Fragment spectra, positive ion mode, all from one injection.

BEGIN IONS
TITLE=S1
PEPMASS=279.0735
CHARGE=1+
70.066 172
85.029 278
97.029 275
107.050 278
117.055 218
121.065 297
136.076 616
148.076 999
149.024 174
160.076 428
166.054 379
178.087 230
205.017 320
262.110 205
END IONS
Low-mass fragments fit 121.065 C8H9O+, 117.055 C5H9O3+, 107.050 C7H7O+, 97.029 C5H5O2+, 85.029 C4H5O2+, 70.066 C4H8N+. Often a marker: 70.066 (proline immonium); isomers are possible. No confident formula. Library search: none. RT 3.8 min.

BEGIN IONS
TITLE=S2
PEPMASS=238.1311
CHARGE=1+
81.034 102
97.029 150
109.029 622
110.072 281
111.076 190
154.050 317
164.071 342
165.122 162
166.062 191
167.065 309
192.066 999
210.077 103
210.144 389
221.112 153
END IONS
Low-mass fragments fit 110.072 C5H8N3+. Often a marker: 110.072 (histidine immonium); isomers are possible. No confident formula. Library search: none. RT 3.8 min.

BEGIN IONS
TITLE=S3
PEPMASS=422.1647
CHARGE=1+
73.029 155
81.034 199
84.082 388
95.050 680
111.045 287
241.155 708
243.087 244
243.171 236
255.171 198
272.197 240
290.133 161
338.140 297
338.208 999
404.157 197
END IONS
Losses from the precursor: H2O to 404.157. Low-mass fragments fit 111.045 C6H7O2+, 95.050 C6H7O+, 84.082 C5H10N+, 81.034 C5H5O+, 73.029 C3H5O2+. Often a marker: 84.082 (lysine or pipecolate immonium); isomers are possible. No confident formula. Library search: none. RT 3.8 min.

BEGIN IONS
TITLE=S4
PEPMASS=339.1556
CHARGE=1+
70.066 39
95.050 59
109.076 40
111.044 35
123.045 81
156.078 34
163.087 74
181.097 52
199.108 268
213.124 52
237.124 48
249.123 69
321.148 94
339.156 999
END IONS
Low-mass fragments fit 156.078 C6H10N3O2+, 123.045 C7H7O2+, 111.044 C6H7O2+, 109.076 C6H9N2+, 95.050 C6H7O+, 70.066 C4H8N+. No confident formula. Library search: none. RT 3.8 min.

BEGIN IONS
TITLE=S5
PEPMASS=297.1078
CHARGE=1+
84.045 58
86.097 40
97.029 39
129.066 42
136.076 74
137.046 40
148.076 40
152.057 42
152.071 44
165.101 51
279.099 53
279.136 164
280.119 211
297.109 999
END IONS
Losses from the precursor: H2O to 279.099. Low-mass fragments fit 152.071 C8H10NO2+, 137.046 C5H5N4O+, 136.076 C8H10NO+, 129.066 C5H9N2O2+, 97.029 C5H5O2+, 86.097 C5H12N+, 84.045 C4H6NO+. Often a marker: 136.076 (tyrosine immonium), 86.097 (leucine or isoleucine immonium), 84.045 (glutamate or glutamine fragment); isomers are possible. No confident formula. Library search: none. RT 3.8 min.

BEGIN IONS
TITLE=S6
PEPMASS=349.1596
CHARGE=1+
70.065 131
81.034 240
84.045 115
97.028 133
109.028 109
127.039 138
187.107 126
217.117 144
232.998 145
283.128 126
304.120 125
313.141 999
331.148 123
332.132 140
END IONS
Best ion formula, uncertain: C14H25N2O8+. This ion alone may not settle the call. (p = 0.68). RT 3.8 min.
Annotated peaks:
  70.065: C4H8N+
  81.034: C5H5O+
  84.045: C4H6NO+
  97.028: C5H5O2+
  109.028: C6H5O2+
  127.039: C6H7O3+
  313.141: C14H21N2O6+

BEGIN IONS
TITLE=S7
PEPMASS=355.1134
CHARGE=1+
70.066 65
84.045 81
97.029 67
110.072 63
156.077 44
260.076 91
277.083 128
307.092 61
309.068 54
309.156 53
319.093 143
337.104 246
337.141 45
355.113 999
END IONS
Losses from the precursor: H2O to 337.104. Low-mass fragments fit 110.072 C5H8N3+, 97.029 C5H5O2+, 84.045 C4H6NO+, 70.066 C4H8N+. Often a marker: 110.072 (histidine immonium), 84.045 (glutamate or glutamine fragment), 70.066 (proline immonium); isomers are possible. No confident formula. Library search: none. RT 3.8 min.

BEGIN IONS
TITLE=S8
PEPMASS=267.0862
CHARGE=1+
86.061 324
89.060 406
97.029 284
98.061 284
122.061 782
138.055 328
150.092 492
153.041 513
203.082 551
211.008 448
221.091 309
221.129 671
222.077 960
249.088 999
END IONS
Low-mass fragments fit 138.055 C7H8NO2+, 122.061 C7H8NO+, 98.061 C5H8NO+, 97.029 C5H5O2+, 89.060 C4H9O2+, 86.061 C4H8NO+. Often a marker: 89.060 (polyethylene glycol unit); isomers are possible. No confident formula. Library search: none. RT 3.8 min.

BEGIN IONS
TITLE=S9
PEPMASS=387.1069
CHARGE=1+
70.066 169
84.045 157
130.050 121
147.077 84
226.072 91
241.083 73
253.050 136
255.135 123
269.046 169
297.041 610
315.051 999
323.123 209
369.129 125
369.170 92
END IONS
Low-mass fragments fit 147.077 C5H11N2O3+, 130.050 C5H8NO3+, 84.045 C4H6NO+, 70.066 C4H8N+. Often a marker: 84.045 (glutamate or glutamine fragment), 70.066 (proline immonium); isomers are possible. No confident formula. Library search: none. RT 3.8 min.

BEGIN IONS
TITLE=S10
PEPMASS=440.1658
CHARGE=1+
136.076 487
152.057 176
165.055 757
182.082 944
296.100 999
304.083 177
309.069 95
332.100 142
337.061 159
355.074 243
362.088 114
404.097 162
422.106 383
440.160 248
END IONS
Ion C19H26N3O9+, likely [M+H]+ of C19H25N3O9; structure open. (p = 0.72). RT 3.8 min.
Annotated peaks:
  136.076: C8H10NO+
  152.057: C4H10NO5+
  165.055: C9H9O3+
  182.082: C9H12NO3+
  296.100: C10H18NO9+
  304.083: C15H14NO6+
  332.100: C13H18NO9+
  362.088: C17H16NO8+

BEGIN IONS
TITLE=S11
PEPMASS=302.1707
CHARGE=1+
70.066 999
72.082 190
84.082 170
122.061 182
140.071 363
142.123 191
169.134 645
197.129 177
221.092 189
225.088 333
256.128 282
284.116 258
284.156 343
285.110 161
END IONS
Low-mass fragments fit 142.123 C8H16NO+, 140.071 C7H10NO2+, 122.061 C7H8NO+, 84.082 C5H10N+, 72.082 C4H10N+, 70.066 C4H8N+. Often a marker: 84.082 (lysine or pipecolate immonium), 70.066 (proline immonium); isomers are possible. Formula candidates: C13H24N3O5+, score 0.39. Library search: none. RT 3.8 min.

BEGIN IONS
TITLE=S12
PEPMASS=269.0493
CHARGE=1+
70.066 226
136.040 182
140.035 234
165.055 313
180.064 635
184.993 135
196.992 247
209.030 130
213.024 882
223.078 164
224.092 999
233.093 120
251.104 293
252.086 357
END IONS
Losses from the precursor: C2H4O2 to 209.030. No confident formula. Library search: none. RT 3.8 min.

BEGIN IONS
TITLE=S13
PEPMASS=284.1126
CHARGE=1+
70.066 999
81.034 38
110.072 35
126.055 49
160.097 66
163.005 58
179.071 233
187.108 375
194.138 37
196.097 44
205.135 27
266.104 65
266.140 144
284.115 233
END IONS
Best ion formula, uncertain: C13H18NO6+. (p = 0.84). RT 3.8 min.
Annotated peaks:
  70.066: C4H8N+
  126.055: C6H8NO2+
  160.097: C7H14NO3+
  179.071: C10H11O3+
  266.104: C13H16NO5+
  284.115: precursor

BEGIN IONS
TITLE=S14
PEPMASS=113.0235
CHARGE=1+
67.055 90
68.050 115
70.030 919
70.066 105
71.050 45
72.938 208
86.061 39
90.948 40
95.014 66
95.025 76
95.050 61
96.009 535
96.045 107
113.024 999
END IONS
Low-mass fragments fit 95.014 C5H3O2+. No confident formula. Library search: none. RT 3.8 min.

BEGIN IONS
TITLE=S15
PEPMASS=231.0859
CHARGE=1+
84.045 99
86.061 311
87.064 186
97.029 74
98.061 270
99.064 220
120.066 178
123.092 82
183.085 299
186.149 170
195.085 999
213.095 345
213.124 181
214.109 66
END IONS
Low-mass fragments fit 123.092 C7H11N2+, 120.066 C4H10NO3+, 98.061 C5H8NO+, 97.029 C5H5O2+, 86.061 C4H8NO+, 84.045 C4H6NO+. No confident formula. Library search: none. RT 3.8 min.

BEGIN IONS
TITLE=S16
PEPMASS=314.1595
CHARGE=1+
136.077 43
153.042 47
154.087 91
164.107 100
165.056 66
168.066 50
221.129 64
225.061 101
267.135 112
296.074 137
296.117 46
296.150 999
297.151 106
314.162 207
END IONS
Best ion formula, uncertain: C15H24NO6+. (p = 0.56). RT 3.8 min.
Annotated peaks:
  136.077: C8H10NO+
  154.087: C8H12NO2+
  164.107: C10H14NO+
  165.056: C9H9O3+
  168.066: C8H10NO3+
  296.150: C15H22NO5+
  314.162: precursor

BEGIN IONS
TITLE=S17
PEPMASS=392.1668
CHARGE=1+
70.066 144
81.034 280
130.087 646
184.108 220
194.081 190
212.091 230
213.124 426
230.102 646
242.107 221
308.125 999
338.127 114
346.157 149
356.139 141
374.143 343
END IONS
Low-mass fragments fit 130.087 C6H12NO2+, 81.034 C5H5O+, 70.066 C4H8N+. No confident formula. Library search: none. RT 3.8 min.

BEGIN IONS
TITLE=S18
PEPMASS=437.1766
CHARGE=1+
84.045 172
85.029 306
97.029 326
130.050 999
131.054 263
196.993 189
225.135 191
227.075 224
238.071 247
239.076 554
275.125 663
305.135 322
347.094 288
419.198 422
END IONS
Losses from the precursor: C5H8O4 to 305.135, C6H10O5 to 275.125. Low-mass fragments fit 130.050 C5H8NO3+, 97.029 C5H5O2+, 85.029 C4H5O2+, 84.045 C4H6NO+. Often a marker: 84.045 (glutamate or glutamine fragment); isomers are possible. No confident formula. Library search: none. RT 3.8 min.

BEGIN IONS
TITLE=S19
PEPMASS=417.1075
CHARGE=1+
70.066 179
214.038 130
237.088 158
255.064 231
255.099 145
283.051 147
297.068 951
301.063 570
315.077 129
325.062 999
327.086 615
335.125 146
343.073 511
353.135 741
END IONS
Low-mass fragments fit 70.066 C4H8N+. Often a marker: 70.066 (proline immonium); isomers are possible. No confident formula. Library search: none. RT 3.8 min.

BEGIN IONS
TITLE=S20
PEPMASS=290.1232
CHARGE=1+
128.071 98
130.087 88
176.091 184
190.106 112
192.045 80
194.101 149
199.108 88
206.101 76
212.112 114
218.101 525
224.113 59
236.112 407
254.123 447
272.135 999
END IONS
Best ion formula, uncertain: C12H20NO7+. RT 3.8 min.

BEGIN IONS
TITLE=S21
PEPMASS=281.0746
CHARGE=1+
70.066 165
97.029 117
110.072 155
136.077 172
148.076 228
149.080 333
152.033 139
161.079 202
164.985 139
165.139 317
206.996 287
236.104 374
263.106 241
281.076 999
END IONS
Best ion formula, uncertain: C10H14N2NaO6+. This ion alone may not settle the call. RT 3.8 min.

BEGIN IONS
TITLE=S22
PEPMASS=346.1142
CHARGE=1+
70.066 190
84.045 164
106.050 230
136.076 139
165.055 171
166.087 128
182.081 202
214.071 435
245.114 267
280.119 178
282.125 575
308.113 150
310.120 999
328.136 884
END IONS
Reads as calcium adduct ion (CaC17H24NO2S+). (p = 0.51). RT 3.8 min.

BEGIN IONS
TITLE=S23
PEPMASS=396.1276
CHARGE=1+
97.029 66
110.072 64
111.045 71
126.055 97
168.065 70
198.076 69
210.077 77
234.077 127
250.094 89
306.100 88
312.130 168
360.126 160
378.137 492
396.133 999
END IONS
Losses from the precursor: C6H10O5 to 234.077. Low-mass fragments fit 126.055 C6H8NO2+, 111.045 C6H7O2+, 110.072 C5H8N3+, 97.029 C5H5O2+. No confident formula. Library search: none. RT 3.8 min.

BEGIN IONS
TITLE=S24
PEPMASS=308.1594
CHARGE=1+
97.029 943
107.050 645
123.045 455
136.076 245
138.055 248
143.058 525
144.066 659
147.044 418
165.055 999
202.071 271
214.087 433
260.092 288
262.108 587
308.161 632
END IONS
Formula candidates: C15H22N3O4+, score 0.57. If right, neutral C15H21N3O4, [M+H]+. Assuming C15H22N3O4+: assigned ions: 214.087 C13H12NO2+, 165.055 C9H9O3+, 147.044 C9H7O2+, 144.066 C6H10NO3+, 138.055 C7H8NO2+, 136.076 C8H10NO+, 123.045 C7H7O2+, 107.050 C7H7O+, 97.029 C5H5O2+. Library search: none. RT 3.8 min.

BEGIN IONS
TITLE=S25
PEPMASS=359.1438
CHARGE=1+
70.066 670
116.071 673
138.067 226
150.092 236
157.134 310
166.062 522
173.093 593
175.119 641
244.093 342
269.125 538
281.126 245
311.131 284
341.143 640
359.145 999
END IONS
Low-mass fragments fit 173.093 C7H13N2O3+, 157.134 C8H17N2O+, 150.092 C9H12NO+, 138.067 C6H8N3O+, 116.071 C5H10NO2+, 70.066 C4H8N+. Often a marker: 70.066 (proline immonium); isomers are possible. No confident formula. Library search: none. RT 3.8 min.

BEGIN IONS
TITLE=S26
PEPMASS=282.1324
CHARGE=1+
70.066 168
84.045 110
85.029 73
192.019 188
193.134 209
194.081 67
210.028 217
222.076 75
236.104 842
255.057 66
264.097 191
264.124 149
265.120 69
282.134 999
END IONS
Best ion formula, uncertain: C14H20NO5+. (p = 0.84). RT 3.8 min.
Annotated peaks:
  70.066: C4H8N+
  84.045: C4H6NO+
  85.029: C4H5O2+
  194.081: C10H12NO3+
  222.076: C11H12NO4+
  236.104: C13H16O4+•
  264.124: C14H18NO4+
  282.134: precursor

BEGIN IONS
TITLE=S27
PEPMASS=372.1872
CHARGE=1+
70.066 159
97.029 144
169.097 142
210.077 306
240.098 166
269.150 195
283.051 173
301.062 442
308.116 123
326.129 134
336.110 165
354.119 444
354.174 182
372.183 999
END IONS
Low-mass fragments fit 97.029 C5H5O2+, 70.066 C4H8N+. Often a marker: 70.066 (proline immonium); isomers are possible. No confident formula. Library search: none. RT 3.8 min.

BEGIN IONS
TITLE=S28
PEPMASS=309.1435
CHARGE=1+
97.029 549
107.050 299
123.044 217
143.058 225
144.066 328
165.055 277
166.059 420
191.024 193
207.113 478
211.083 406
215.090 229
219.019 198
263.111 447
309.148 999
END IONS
Low-mass fragments fit 144.066 C6H10NO3+, 123.044 C7H7O2+, 107.050 C7H7O+, 97.029 C5H5O2+. No confident formula. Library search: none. RT 3.8 min.

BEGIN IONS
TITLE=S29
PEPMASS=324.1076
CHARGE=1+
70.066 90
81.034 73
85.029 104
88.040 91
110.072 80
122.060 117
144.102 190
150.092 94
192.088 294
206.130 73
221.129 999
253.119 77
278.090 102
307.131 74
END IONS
Low-mass fragments fit 150.092 C9H12NO+, 144.102 C7H14NO2+, 122.060 C7H8NO+, 110.072 C5H8N3+, 88.040 C3H6NO2+, 85.029 C4H5O2+, 81.034 C5H5O+, 70.066 C4H8N+. No confident formula. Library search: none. RT 3.8 min.

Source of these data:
Source given for the study: cereal vinegar sediment (food)
Acquired on: Q Exactive HF-X
Method: positive mode, HSS T3, Q Exactive HF-X
Material: cereal vinegar sediment
Extract: 80% methanol
Study: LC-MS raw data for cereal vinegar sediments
